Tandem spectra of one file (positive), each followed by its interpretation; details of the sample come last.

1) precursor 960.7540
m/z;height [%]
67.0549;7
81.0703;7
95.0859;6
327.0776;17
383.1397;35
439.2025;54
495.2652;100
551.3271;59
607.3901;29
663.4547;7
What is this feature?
Fragments with one fitting formula: 95.0859 C7H11+, 81.0703 C6H9+. Formula: undetermined. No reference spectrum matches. Observed at 379 s.

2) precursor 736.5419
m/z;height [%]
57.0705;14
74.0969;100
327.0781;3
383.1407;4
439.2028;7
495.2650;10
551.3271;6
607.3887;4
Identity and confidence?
Fragments with one fitting formula: 74.0969 C4H12N+. Tentative formulas, best first: C46H75NO4P+, score 0.14. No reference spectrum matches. Observed at 382 s.

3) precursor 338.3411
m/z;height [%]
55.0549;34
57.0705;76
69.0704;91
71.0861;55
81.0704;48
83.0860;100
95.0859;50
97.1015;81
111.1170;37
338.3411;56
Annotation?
Ion C22H44NO+, likely [M+H]+ of C22H43NO; structure open. Likely class: Fatty Acyls. (p = 0.94). Observed at 383 s.
Peak formulas, by exact mass: 338.3411 precursor; 111.1170 C8H15+; 97.1015 C7H13+; 95.0859 C7H11+; 83.0860 C6H11+; 81.0704 C6H9+; 71.0861 C5H11+; 69.0704 C5H9+; 57.0705 C4H9+; 55.0549 C4H7+

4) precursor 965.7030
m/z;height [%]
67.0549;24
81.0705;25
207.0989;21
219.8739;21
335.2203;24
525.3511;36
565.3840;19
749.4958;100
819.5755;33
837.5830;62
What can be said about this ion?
Formula: undetermined. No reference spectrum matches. Observed at 385 s.

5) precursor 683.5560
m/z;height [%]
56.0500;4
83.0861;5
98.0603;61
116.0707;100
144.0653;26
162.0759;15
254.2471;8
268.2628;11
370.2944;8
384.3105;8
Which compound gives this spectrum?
Tentative composition C39H75N2O7+. (p = 0.65). Observed at 390 s.
Candidates for C39H74N2O7 [M+H]+, with the chance of each: CC(C)CCCCCCCCCCCC(O)CC(=O)NC(CCCC(=O)O)C(=O)OC(CCCCCCCCCCC(C)C)CC(N)=O, p=12%; CC(C)CCCCCCCCCCCC(CC(N)=O)OC(=O)C(CCCC(=O)O)NC(=O)CC(O)CCCCCCCCCCC(C)C, p=7%; not listed, p=81%
Peak formulas, by exact mass: 384.3105 C22H42NO4+; 370.2944 C21H40NO4+; 268.2628 C17H34NO+; 254.2471 C16H32NO+; 162.0759 C6H12NO4+; 144.0653 C6H10NO3+; 116.0707 C5H10NO2+; 98.0603 C5H8NO+; 83.0861 C6H11+

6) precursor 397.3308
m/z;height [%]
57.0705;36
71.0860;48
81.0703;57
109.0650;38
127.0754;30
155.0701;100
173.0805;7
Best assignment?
Ion C24H45O4+, likely [M+H]+ of C24H44O4; structure open. (p = 0.99). Observed at 393 s.
Candidates for C24H44O4 [M+H]+, with the chance of each: bis(2-ethylhexyl) cyclohexane-1,2-dicarboxylate, CCCCC(CC)COC(=O)C1CCCCC1C(=O)OCC(CC)CCCC, p=17%; bis(6-methylheptyl) cyclohexane-1,2-dicarboxylate, CC(C)CCCCCOC(=O)C1CCCCC1C(=O)OCCCCCC(C)C, p=13%; bis(2-ethylhexyl) 2-methyl-5-methylidenehexanedioate, C=C(CCC(C)C(=O)OCC(CC)CCCC)C(=O)OCC(CC)CCCC, p=3%; not listed, p=67%
Peak formulas, by exact mass: 173.0805 C8H13O4+; 155.0701 C8H11O3+; 127.0754 C7H11O2+; 109.0650 C7H9O+; 81.0703 C6H9+; 71.0860 C5H11+; 57.0705 C4H9+

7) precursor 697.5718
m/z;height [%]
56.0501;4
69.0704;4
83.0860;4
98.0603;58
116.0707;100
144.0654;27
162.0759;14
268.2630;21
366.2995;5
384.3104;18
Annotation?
[M+H]+ of C40H76N2O7; a weak lead is CC(C)CCCCCCCCCCCC(O)CC(=O)NC(CCCC(=O)O)C(=O)OC(CCCCCCCCCCCC(C)C)CC(N)=O or something close to it. (p = 0.50). Observed at 397 s.
Candidates for C40H76N2O7 [M+H]+, with the chance of each: CC(C)CCCCCCCCCCCC(O)CC(=O)NC(CCCC(=O)O)C(=O)OC(CCCCCCCCCCCC(C)C)CC(N)=O, p=18%; CCCCCCCCCCCCCC(COC(=O)C(CCCC(=O)O)NC(=O)CC(CO)CCCCCCCCCCCCC)CC(N)=O, p=3%; not listed, p=79%
Peak formulas, by exact mass: 384.3104 C22H42NO4+; 366.2995 C22H40NO3+; 268.2630 C17H34NO+; 162.0759 C6H12NO4+; 144.0654 C6H10NO3+; 116.0707 C5H10NO2+; 98.0603 C5H8NO+

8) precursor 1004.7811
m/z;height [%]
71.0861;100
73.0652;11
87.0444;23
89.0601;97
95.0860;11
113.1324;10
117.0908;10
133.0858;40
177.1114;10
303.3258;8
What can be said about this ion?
Fragments with one fitting formula: 133.0858 C6H13O3+, 117.0908 C6H13O2+, 113.1324 C8H17+, 95.0860 C7H11+, 89.0601 C4H9O2+, 87.0444 C4H7O2+, 73.0652 C4H9O+. Formula: undetermined. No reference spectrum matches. Observed at 399 s.

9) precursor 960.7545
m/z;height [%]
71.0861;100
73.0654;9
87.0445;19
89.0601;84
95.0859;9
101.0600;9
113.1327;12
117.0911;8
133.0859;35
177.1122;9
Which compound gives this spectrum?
Tentative composition C50H106NO15+. (p = 0.61). Observed at 399 s.
Peak formulas, by exact mass: 177.1122 C8H17O4+; 133.0859 C6H13O3+; 117.0911 C6H13O2+; 113.1327 C8H17+; 101.0600 C5H9O2+; 95.0859 C7H11+; 89.0601 C4H9O2+; 87.0445 C4H7O2+; 73.0654 C4H9O+; 71.0861 C5H11+

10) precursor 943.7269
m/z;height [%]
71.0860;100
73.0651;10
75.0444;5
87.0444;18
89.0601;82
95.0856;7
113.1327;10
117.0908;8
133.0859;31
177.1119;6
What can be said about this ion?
Tentative composition C50H103O15+. (p = 0.58). Observed at 400 s.
Peak formulas, by exact mass: 177.1119 C8H17O4+; 133.0859 C6H13O3+; 117.0908 C6H13O2+; 113.1327 C8H17+; 95.0856 C7H11+; 89.0601 C4H9O2+; 87.0444 C4H7O2+; 75.0444 C3H7O2+; 73.0651 C4H9O+; 71.0860 C5H11+

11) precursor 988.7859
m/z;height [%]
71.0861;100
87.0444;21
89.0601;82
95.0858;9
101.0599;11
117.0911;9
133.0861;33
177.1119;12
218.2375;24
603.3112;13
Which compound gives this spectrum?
Fragments with one fitting formula: 133.0861 C6H13O3+, 117.0911 C6H13O2+, 101.0599 C5H9O2+, 95.0858 C7H11+, 89.0601 C4H9O2+, 87.0444 C4H7O2+. Formula: undetermined. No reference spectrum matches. Observed at 402 s.

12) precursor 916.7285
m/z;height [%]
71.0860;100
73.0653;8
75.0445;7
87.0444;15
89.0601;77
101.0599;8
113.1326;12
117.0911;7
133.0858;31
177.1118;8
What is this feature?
Fragments with one fitting formula: 133.0858 C6H13O3+, 117.0911 C6H13O2+, 113.1326 C8H17+, 101.0599 C5H9O2+, 89.0601 C4H9O2+, 87.0444 C4H7O2+, 75.0445 C3H7O2+, 73.0653 C4H9O+, 71.0860 C5H11+. Formula: undetermined. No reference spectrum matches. Observed at 402 s.

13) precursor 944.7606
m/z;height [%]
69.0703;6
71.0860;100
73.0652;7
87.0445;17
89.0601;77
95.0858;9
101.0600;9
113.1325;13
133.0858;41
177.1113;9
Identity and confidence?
Fragments with one fitting formula: 133.0858 C6H13O3+, 113.1325 C8H17+, 101.0600 C5H9O2+, 95.0858 C7H11+, 89.0601 C4H9O2+, 87.0445 C4H7O2+, 73.0652 C4H9O+, 71.0860 C5H11+, 69.0703 C5H9+. Formula: undetermined. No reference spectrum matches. Observed at 403 s.

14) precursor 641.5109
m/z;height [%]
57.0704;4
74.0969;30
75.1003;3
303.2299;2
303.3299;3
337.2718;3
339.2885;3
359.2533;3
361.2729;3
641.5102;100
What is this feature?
Tentative composition C39H70NaO5+. Observed at 403 s.

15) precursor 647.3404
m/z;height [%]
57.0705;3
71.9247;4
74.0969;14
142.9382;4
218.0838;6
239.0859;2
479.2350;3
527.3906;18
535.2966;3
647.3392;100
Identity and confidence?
Fragments with one fitting formula: 74.0969 C4H12N+. Formula: undetermined. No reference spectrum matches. Observed at 403 s.

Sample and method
Sample origin: Streptomyces sp.
Acquired on: Q Exactive HF
Study: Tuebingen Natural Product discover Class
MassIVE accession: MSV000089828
